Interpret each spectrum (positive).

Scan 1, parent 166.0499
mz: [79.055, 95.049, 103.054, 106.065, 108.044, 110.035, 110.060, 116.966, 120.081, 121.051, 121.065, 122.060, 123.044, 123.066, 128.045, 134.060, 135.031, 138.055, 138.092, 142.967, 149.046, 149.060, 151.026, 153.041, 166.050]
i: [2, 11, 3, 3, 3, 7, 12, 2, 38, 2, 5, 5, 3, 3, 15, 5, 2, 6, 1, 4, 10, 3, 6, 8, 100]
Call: Ion formula probably C8H8NO3+. It comes off at 3.0 min.

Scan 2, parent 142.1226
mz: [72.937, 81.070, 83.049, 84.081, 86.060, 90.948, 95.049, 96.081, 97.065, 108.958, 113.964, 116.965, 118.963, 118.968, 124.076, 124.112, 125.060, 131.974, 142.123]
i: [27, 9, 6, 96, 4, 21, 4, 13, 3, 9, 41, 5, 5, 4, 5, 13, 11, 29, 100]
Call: Ion C8H16NO+, likely [M+H]+ of C8H15NO; structure open. It comes off at 3.0 min.

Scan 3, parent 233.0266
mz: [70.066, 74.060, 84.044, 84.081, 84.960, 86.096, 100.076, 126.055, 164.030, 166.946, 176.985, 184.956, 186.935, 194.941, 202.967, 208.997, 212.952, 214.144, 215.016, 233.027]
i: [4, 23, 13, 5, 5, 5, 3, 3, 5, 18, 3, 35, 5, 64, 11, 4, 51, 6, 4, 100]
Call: Likely inorganic or metal-containing ion. Estimated probability 0.80. It comes off at 3.0 min.

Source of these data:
Organism or sample type: Solanum lycopersicum
Instrument: Q Exactive
Method: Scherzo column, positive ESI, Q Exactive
Extract: methanol-water (1:1)
Material: Roots
Data set: Tomato Endophyte Positive Mode
